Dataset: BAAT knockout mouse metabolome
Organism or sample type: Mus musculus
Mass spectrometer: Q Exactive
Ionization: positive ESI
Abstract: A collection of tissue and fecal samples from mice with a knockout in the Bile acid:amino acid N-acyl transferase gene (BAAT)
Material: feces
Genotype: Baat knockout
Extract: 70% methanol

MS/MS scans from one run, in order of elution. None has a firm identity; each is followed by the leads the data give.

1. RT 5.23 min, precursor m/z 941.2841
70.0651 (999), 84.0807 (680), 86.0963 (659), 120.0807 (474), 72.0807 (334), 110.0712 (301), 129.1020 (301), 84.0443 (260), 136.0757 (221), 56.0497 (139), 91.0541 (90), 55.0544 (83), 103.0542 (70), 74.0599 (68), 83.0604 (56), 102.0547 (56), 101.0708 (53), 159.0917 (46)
By mass alone: 136.0757 C8H10NO+, 110.0712 C5H8N3+, 103.0542 C8H7+, 102.0547 C4H8NO2+, 101.0708 C4H9N2O+, 91.0541 C7H7+, 86.0963 C5H12N+, 84.0807 C5H10N+, 84.0443 C4H6NO+, 83.0604 C4H7N2+, 74.0599 C3H8NO+, 72.0807 C4H10N+, 70.0651 C4H8N+, 56.0497 C3H6N+, 55.0544 C4H7+. Often a marker: 136.0757 (tyrosine immonium), 110.0712 (histidine immonium), 86.0963 (leucine or isoleucine immonium); isomers are possible. No confident formula. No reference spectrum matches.

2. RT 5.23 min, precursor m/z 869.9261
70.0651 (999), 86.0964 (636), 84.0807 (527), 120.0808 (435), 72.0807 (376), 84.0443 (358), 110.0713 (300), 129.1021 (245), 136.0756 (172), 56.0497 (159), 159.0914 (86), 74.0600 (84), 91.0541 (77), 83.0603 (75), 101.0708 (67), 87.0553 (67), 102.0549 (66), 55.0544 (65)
By mass alone: 159.0914 C10H11N2+, 136.0756 C8H10NO+, 110.0713 C5H8N3+, 102.0549 C4H8NO2+, 101.0708 C4H9N2O+, 91.0541 C7H7+, 87.0553 C3H7N2O+, 86.0964 C5H12N+, 84.0807 C5H10N+, 84.0443 C4H6NO+, 83.0603 C4H7N2+, 74.0600 C3H8NO+, 72.0807 C4H10N+, 70.0651 C4H8N+, 56.0497 C3H6N+, 55.0544 C4H7+. Often a marker: 136.0756 (tyrosine immonium), 110.0713 (histidine immonium), 86.0964 (leucine or isoleucine immonium); isomers are possible. No confident formula. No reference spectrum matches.

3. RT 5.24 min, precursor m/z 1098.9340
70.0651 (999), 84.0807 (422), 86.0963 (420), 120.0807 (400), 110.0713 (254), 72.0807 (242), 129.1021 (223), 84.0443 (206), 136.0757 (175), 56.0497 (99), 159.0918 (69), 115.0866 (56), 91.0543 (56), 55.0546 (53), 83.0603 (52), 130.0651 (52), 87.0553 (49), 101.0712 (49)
By mass alone: 159.0918 C10H11N2+, 136.0757 C8H10NO+, 130.0651 C9H8N+, 115.0866 C5H11N2O+, 110.0713 C5H8N3+, 91.0543 C7H7+, 86.0963 C5H12N+, 84.0807 C5H10N+, 84.0443 C4H6NO+, 83.0603 C4H7N2+, 72.0807 C4H10N+, 70.0651 C4H8N+, 56.0497 C3H6N+, 55.0546 C4H7+. Often a marker: 136.0757 (tyrosine immonium), 110.0713 (histidine immonium), 86.0963 (leucine or isoleucine immonium); isomers are possible. No confident formula. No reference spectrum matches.

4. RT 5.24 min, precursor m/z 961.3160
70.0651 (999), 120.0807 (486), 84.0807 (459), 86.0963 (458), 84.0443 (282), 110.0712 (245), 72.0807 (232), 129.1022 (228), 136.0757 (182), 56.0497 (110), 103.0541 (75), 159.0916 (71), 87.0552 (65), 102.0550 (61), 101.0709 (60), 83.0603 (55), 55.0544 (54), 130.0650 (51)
By mass alone: 159.0916 C10H11N2+, 136.0757 C8H10NO+, 130.0650 C9H8N+, 110.0712 C5H8N3+, 103.0541 C8H7+, 102.0550 C4H8NO2+, 101.0709 C4H9N2O+, 87.0552 C3H7N2O+, 86.0963 C5H12N+, 84.0807 C5H10N+, 84.0443 C4H6NO+, 83.0603 C4H7N2+, 72.0807 C4H10N+, 70.0651 C4H8N+, 56.0497 C3H6N+, 55.0544 C4H7+. Often a marker: 136.0757 (tyrosine immonium), 110.0712 (histidine immonium), 86.0963 (leucine or isoleucine immonium); isomers are possible. No confident formula. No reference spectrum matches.

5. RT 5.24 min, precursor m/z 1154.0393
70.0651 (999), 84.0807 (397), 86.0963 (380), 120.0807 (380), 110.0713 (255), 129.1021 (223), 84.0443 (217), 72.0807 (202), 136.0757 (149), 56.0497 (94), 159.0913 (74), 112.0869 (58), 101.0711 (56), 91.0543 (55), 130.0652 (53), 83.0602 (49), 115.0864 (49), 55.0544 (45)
By mass alone: 159.0913 C10H11N2+, 136.0757 C8H10NO+, 130.0652 C9H8N+, 112.0869 C5H10N3+, 110.0713 C5H8N3+, 101.0711 C4H9N2O+, 91.0543 C7H7+, 86.0963 C5H12N+, 84.0807 C5H10N+, 84.0443 C4H6NO+, 72.0807 C4H10N+, 70.0651 C4H8N+, 56.0497 C3H6N+. Often a marker: 110.0713 (histidine immonium), 86.0963 (leucine or isoleucine immonium), 84.0807 (lysine or pipecolate immonium); isomers are possible. No confident formula. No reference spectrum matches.

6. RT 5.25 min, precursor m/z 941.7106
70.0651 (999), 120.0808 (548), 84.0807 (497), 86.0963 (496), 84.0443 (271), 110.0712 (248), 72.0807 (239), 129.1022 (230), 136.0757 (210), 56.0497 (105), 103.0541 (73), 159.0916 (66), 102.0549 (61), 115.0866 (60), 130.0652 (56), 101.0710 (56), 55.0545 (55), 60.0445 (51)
By mass alone: 159.0916 C10H11N2+, 136.0757 C8H10NO+, 130.0652 C9H8N+, 115.0866 C5H11N2O+, 110.0712 C5H8N3+, 103.0541 C8H7+, 102.0549 C4H8NO2+, 101.0710 C4H9N2O+, 86.0963 C5H12N+, 84.0807 C5H10N+, 84.0443 C4H6NO+, 72.0807 C4H10N+, 70.0651 C4H8N+, 60.0445 C2H6NO+, 56.0497 C3H6N+, 55.0545 C4H7+. Often a marker: 136.0757 (tyrosine immonium), 110.0712 (histidine immonium), 86.0963 (leucine or isoleucine immonium); isomers are possible. No confident formula. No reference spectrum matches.

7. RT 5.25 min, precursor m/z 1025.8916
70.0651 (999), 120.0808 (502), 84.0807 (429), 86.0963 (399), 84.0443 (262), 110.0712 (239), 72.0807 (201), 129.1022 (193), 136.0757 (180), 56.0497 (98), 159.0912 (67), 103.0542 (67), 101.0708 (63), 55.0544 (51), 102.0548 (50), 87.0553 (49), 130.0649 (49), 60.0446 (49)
By mass alone: 159.0912 C10H11N2+, 136.0757 C8H10NO+, 110.0712 C5H8N3+, 103.0542 C8H7+, 102.0548 C4H8NO2+, 101.0708 C4H9N2O+, 86.0963 C5H12N+, 84.0807 C5H10N+, 84.0443 C4H6NO+, 72.0807 C4H10N+, 70.0651 C4H8N+, 56.0497 C3H6N+, 55.0544 C4H7+. Often a marker: 136.0757 (tyrosine immonium), 110.0712 (histidine immonium), 86.0963 (leucine or isoleucine immonium); isomers are possible. No confident formula. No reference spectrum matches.

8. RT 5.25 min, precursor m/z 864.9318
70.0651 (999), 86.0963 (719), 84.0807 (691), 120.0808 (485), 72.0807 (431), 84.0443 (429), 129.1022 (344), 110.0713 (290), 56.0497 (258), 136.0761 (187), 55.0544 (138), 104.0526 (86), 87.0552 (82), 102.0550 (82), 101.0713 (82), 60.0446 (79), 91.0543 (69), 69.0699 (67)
By mass alone: 136.0761 C8H10NO+, 110.0713 C5H8N3+, 102.0550 C4H8NO2+, 101.0713 C4H9N2O+, 91.0543 C7H7+, 87.0552 C3H7N2O+, 86.0963 C5H12N+, 84.0807 C5H10N+, 84.0443 C4H6NO+, 72.0807 C4H10N+, 70.0651 C4H8N+, 69.0699 C5H9+, 60.0446 C2H6NO+, 56.0497 C3H6N+, 55.0544 C4H7+. Often a marker: 136.0761 (tyrosine immonium), 110.0713 (histidine immonium), 86.0963 (leucine or isoleucine immonium); isomers are possible. No confident formula. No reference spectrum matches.

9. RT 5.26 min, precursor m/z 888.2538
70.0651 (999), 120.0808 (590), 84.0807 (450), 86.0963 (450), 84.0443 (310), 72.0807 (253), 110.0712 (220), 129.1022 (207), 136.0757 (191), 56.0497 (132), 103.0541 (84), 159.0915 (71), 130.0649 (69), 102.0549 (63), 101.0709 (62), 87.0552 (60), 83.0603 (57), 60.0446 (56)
By mass alone: 159.0915 C10H11N2+, 136.0757 C8H10NO+, 130.0649 C9H8N+, 110.0712 C5H8N3+, 103.0541 C8H7+, 102.0549 C4H8NO2+, 101.0709 C4H9N2O+, 87.0552 C3H7N2O+, 86.0963 C5H12N+, 84.0807 C5H10N+, 84.0443 C4H6NO+, 83.0603 C4H7N2+, 72.0807 C4H10N+, 70.0651 C4H8N+, 60.0446 C2H6NO+, 56.0497 C3H6N+. Often a marker: 136.0757 (tyrosine immonium), 110.0712 (histidine immonium), 86.0963 (leucine or isoleucine immonium); isomers are possible. No confident formula. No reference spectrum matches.

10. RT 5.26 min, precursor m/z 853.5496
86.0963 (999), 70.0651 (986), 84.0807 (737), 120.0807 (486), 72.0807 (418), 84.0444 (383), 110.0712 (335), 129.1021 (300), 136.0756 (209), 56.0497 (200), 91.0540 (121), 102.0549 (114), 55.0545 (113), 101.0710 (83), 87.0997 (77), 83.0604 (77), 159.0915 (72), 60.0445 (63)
By mass alone: 159.0915 C10H11N2+, 136.0756 C8H10NO+, 110.0712 C5H8N3+, 102.0549 C4H8NO2+, 101.0710 C4H9N2O+, 91.0540 C7H7+, 86.0963 C5H12N+, 84.0807 C5H10N+, 84.0444 C4H6NO+, 83.0604 C4H7N2+, 72.0807 C4H10N+, 70.0651 C4H8N+, 60.0445 C2H6NO+, 56.0497 C3H6N+, 55.0545 C4H7+. Often a marker: 136.0756 (tyrosine immonium), 110.0712 (histidine immonium), 86.0963 (leucine or isoleucine immonium); isomers are possible. No confident formula. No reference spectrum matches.

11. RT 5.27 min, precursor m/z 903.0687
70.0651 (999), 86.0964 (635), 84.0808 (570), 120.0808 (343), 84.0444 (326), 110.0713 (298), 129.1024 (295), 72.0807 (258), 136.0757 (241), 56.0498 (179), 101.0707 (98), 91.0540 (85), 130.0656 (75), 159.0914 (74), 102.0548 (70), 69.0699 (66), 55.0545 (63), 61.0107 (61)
By mass alone: 159.0914 C10H11N2+, 136.0757 C8H10NO+, 130.0656 C9H8N+, 110.0713 C5H8N3+, 102.0548 C4H8NO2+, 101.0707 C4H9N2O+, 91.0540 C7H7+, 86.0964 C5H12N+, 84.0808 C5H10N+, 84.0444 C4H6NO+, 72.0807 C4H10N+, 70.0651 C4H8N+, 69.0699 C5H9+, 56.0498 C3H6N+, 55.0545 C4H7+. Often a marker: 136.0757 (tyrosine immonium), 110.0713 (histidine immonium), 86.0964 (leucine or isoleucine immonium); isomers are possible. No confident formula. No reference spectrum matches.

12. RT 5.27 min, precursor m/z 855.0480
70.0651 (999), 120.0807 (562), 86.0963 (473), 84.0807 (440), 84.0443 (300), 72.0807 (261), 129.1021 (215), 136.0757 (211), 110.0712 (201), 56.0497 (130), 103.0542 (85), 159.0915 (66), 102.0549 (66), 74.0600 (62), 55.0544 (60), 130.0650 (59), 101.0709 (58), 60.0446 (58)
By mass alone: 159.0915 C10H11N2+, 136.0757 C8H10NO+, 130.0650 C9H8N+, 110.0712 C5H8N3+, 103.0542 C8H7+, 102.0549 C4H8NO2+, 101.0709 C4H9N2O+, 86.0963 C5H12N+, 84.0807 C5H10N+, 84.0443 C4H6NO+, 74.0600 C3H8NO+, 72.0807 C4H10N+, 70.0651 C4H8N+, 60.0446 C2H6NO+, 56.0497 C3H6N+, 55.0544 C4H7+. Often a marker: 136.0757 (tyrosine immonium), 110.0712 (histidine immonium), 86.0963 (leucine or isoleucine immonium); isomers are possible. No confident formula. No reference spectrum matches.

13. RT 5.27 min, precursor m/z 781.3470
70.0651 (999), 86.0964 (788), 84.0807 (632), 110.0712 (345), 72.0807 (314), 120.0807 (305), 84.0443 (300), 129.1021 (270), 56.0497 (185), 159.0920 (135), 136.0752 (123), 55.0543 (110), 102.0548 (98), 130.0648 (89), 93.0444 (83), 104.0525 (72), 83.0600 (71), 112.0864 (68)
By mass alone: 159.0920 C10H11N2+, 130.0648 C9H8N+, 112.0864 C5H10N3+, 110.0712 C5H8N3+, 102.0548 C4H8NO2+, 93.0444 C5H5N2+, 86.0964 C5H12N+, 84.0807 C5H10N+, 84.0443 C4H6NO+, 83.0600 C4H7N2+, 72.0807 C4H10N+, 70.0651 C4H8N+, 56.0497 C3H6N+, 55.0543 C4H7+. Often a marker: 110.0712 (histidine immonium), 86.0964 (leucine or isoleucine immonium), 84.0807 (lysine or pipecolate immonium); isomers are possible. No confident formula. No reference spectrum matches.

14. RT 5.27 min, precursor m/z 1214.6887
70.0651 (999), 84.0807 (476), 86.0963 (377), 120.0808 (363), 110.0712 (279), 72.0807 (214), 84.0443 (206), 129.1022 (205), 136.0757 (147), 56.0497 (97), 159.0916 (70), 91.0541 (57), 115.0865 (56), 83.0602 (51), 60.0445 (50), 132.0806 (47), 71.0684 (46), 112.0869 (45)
By mass alone: 159.0916 C10H11N2+, 136.0757 C8H10NO+, 115.0865 C5H11N2O+, 110.0712 C5H8N3+, 91.0541 C7H7+, 86.0963 C5H12N+, 84.0807 C5H10N+, 84.0443 C4H6NO+, 83.0602 C4H7N2+, 72.0807 C4H10N+, 70.0651 C4H8N+, 60.0445 C2H6NO+, 56.0497 C3H6N+. Often a marker: 110.0712 (histidine immonium), 86.0963 (leucine or isoleucine immonium), 84.0807 (lysine or pipecolate immonium); isomers are possible. No confident formula. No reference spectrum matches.

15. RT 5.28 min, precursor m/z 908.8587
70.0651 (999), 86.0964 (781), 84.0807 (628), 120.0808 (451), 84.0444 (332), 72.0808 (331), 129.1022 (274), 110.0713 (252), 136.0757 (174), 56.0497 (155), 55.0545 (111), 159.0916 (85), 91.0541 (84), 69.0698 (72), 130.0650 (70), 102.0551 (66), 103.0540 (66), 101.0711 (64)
By mass alone: 159.0916 C10H11N2+, 136.0757 C8H10NO+, 130.0650 C9H8N+, 110.0713 C5H8N3+, 103.0540 C8H7+, 102.0551 C4H8NO2+, 101.0711 C4H9N2O+, 91.0541 C7H7+, 86.0964 C5H12N+, 84.0807 C5H10N+, 84.0444 C4H6NO+, 72.0808 C4H10N+, 70.0651 C4H8N+, 69.0698 C5H9+, 56.0497 C3H6N+, 55.0545 C4H7+. Often a marker: 136.0757 (tyrosine immonium), 110.0713 (histidine immonium), 86.0964 (leucine or isoleucine immonium); isomers are possible. No confident formula. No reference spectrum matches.

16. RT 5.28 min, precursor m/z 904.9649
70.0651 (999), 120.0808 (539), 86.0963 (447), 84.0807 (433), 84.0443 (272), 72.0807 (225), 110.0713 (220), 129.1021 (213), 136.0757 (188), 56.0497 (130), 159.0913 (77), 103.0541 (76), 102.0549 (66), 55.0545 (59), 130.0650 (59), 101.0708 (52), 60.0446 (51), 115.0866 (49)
By mass alone: 159.0913 C10H11N2+, 136.0757 C8H10NO+, 130.0650 C9H8N+, 110.0713 C5H8N3+, 103.0541 C8H7+, 102.0549 C4H8NO2+, 101.0708 C4H9N2O+, 86.0963 C5H12N+, 84.0807 C5H10N+, 84.0443 C4H6NO+, 72.0807 C4H10N+, 70.0651 C4H8N+, 60.0446 C2H6NO+, 56.0497 C3H6N+, 55.0545 C4H7+. Often a marker: 136.0757 (tyrosine immonium), 110.0713 (histidine immonium), 86.0963 (leucine or isoleucine immonium); isomers are possible. No confident formula. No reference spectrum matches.

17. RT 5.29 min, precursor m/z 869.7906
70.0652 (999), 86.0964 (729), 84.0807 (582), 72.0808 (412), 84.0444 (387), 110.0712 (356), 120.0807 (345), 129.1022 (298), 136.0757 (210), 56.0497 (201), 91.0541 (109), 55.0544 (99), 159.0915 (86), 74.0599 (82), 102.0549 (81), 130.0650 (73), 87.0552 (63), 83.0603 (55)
By mass alone: 159.0915 C10H11N2+, 136.0757 C8H10NO+, 130.0650 C9H8N+, 110.0712 C5H8N3+, 102.0549 C4H8NO2+, 91.0541 C7H7+, 87.0552 C3H7N2O+, 86.0964 C5H12N+, 84.0807 C5H10N+, 84.0444 C4H6NO+, 83.0603 C4H7N2+, 74.0599 C3H8NO+, 72.0808 C4H10N+, 70.0652 C4H8N+, 56.0497 C3H6N+, 55.0544 C4H7+. Often a marker: 136.0757 (tyrosine immonium), 110.0712 (histidine immonium), 86.0964 (leucine or isoleucine immonium); isomers are possible. No confident formula. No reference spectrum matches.

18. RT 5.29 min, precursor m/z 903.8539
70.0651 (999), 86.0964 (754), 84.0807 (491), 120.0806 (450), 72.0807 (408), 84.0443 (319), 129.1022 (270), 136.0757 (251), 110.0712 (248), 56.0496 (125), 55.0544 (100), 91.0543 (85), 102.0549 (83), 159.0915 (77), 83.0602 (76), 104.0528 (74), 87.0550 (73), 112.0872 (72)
By mass alone: 159.0915 C10H11N2+, 136.0757 C8H10NO+, 110.0712 C5H8N3+, 102.0549 C4H8NO2+, 91.0543 C7H7+, 87.0550 C3H7N2O+, 86.0964 C5H12N+, 84.0807 C5H10N+, 84.0443 C4H6NO+, 83.0602 C4H7N2+, 72.0807 C4H10N+, 70.0651 C4H8N+, 56.0496 C3H6N+, 55.0544 C4H7+. Often a marker: 136.0757 (tyrosine immonium), 110.0712 (histidine immonium), 86.0964 (leucine or isoleucine immonium); isomers are possible. No confident formula. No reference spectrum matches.

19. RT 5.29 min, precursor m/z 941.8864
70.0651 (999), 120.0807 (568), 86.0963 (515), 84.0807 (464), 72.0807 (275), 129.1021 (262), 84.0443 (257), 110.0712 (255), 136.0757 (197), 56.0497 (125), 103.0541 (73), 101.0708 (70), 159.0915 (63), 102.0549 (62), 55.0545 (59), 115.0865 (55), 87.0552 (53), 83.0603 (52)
By mass alone: 159.0915 C10H11N2+, 136.0757 C8H10NO+, 115.0865 C5H11N2O+, 110.0712 C5H8N3+, 103.0541 C8H7+, 102.0549 C4H8NO2+, 101.0708 C4H9N2O+, 87.0552 C3H7N2O+, 86.0963 C5H12N+, 84.0807 C5H10N+, 84.0443 C4H6NO+, 83.0603 C4H7N2+, 72.0807 C4H10N+, 70.0651 C4H8N+, 56.0497 C3H6N+, 55.0545 C4H7+. Often a marker: 136.0757 (tyrosine immonium), 110.0712 (histidine immonium), 86.0963 (leucine or isoleucine immonium); isomers are possible. No confident formula. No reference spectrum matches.

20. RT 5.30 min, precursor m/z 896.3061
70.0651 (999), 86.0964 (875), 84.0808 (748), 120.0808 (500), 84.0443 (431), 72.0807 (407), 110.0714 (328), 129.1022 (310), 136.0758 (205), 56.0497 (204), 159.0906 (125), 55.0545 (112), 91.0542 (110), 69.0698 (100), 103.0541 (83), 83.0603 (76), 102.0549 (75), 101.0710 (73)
By mass alone: 136.0758 C8H10NO+, 110.0714 C5H8N3+, 103.0541 C8H7+, 102.0549 C4H8NO2+, 101.0710 C4H9N2O+, 91.0542 C7H7+, 86.0964 C5H12N+, 84.0808 C5H10N+, 84.0443 C4H6NO+, 83.0603 C4H7N2+, 72.0807 C4H10N+, 70.0651 C4H8N+, 69.0698 C5H9+, 56.0497 C3H6N+, 55.0545 C4H7+. Often a marker: 136.0758 (tyrosine immonium), 110.0714 (histidine immonium), 86.0964 (leucine or isoleucine immonium); isomers are possible. No confident formula. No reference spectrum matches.

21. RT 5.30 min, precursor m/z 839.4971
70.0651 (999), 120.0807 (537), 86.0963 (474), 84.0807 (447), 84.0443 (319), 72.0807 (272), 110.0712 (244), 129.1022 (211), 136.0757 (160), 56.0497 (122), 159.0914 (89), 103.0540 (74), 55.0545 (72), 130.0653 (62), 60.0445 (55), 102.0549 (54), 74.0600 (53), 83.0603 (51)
By mass alone: 159.0914 C10H11N2+, 136.0757 C8H10NO+, 130.0653 C9H8N+, 110.0712 C5H8N3+, 103.0540 C8H7+, 102.0549 C4H8NO2+, 86.0963 C5H12N+, 84.0807 C5H10N+, 84.0443 C4H6NO+, 83.0603 C4H7N2+, 74.0600 C3H8NO+, 72.0807 C4H10N+, 70.0651 C4H8N+, 60.0445 C2H6NO+, 56.0497 C3H6N+, 55.0545 C4H7+. Often a marker: 136.0757 (tyrosine immonium), 110.0712 (histidine immonium), 86.0963 (leucine or isoleucine immonium); isomers are possible. No confident formula. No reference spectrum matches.

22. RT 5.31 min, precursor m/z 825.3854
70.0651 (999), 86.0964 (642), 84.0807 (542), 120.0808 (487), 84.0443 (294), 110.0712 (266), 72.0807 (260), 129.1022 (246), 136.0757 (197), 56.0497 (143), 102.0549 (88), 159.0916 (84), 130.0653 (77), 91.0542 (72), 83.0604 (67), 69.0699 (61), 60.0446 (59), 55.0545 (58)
By mass alone: 159.0916 C10H11N2+, 136.0757 C8H10NO+, 130.0653 C9H8N+, 110.0712 C5H8N3+, 102.0549 C4H8NO2+, 91.0542 C7H7+, 86.0964 C5H12N+, 84.0807 C5H10N+, 84.0443 C4H6NO+, 83.0604 C4H7N2+, 72.0807 C4H10N+, 70.0651 C4H8N+, 69.0699 C5H9+, 60.0446 C2H6NO+, 56.0497 C3H6N+, 55.0545 C4H7+. Often a marker: 136.0757 (tyrosine immonium), 110.0712 (histidine immonium), 86.0964 (leucine or isoleucine immonium); isomers are possible. No confident formula. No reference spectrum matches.

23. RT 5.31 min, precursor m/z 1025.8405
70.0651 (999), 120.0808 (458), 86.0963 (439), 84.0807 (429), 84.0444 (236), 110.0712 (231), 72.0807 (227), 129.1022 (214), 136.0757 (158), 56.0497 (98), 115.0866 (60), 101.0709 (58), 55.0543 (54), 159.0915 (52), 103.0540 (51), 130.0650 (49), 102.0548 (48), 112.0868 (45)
By mass alone: 159.0915 C10H11N2+, 136.0757 C8H10NO+, 115.0866 C5H11N2O+, 110.0712 C5H8N3+, 103.0540 C8H7+, 101.0709 C4H9N2O+, 86.0963 C5H12N+, 84.0807 C5H10N+, 84.0444 C4H6NO+, 72.0807 C4H10N+, 70.0651 C4H8N+, 56.0497 C3H6N+, 55.0543 C4H7+. Often a marker: 136.0757 (tyrosine immonium), 110.0712 (histidine immonium), 86.0963 (leucine or isoleucine immonium); isomers are possible. No confident formula. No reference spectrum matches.

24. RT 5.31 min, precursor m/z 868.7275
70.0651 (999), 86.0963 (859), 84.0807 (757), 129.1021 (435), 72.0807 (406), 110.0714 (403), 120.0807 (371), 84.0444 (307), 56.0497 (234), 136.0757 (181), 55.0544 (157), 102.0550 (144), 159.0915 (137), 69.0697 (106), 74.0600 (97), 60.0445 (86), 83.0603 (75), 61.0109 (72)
By mass alone: 159.0915 C10H11N2+, 136.0757 C8H10NO+, 110.0714 C5H8N3+, 102.0550 C4H8NO2+, 86.0963 C5H12N+, 84.0807 C5H10N+, 84.0444 C4H6NO+, 83.0603 C4H7N2+, 74.0600 C3H8NO+, 72.0807 C4H10N+, 70.0651 C4H8N+, 69.0697 C5H9+, 60.0445 C2H6NO+, 56.0497 C3H6N+, 55.0544 C4H7+. Often a marker: 136.0757 (tyrosine immonium), 110.0714 (histidine immonium), 86.0963 (leucine or isoleucine immonium); isomers are possible. No confident formula. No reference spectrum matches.

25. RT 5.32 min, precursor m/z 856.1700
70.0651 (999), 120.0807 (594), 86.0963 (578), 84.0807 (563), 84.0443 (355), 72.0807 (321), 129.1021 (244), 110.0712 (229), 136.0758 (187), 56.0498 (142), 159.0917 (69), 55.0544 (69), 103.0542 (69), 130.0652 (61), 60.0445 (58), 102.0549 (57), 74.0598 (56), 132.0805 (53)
By mass alone: 159.0917 C10H11N2+, 136.0758 C8H10NO+, 132.0805 C9H10N+, 130.0652 C9H8N+, 110.0712 C5H8N3+, 103.0542 C8H7+, 102.0549 C4H8NO2+, 86.0963 C5H12N+, 84.0807 C5H10N+, 84.0443 C4H6NO+, 74.0598 C3H8NO+, 72.0807 C4H10N+, 70.0651 C4H8N+, 60.0445 C2H6NO+, 56.0498 C3H6N+, 55.0544 C4H7+. Often a marker: 136.0758 (tyrosine immonium), 110.0712 (histidine immonium), 86.0963 (leucine or isoleucine immonium); isomers are possible. No confident formula. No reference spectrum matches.
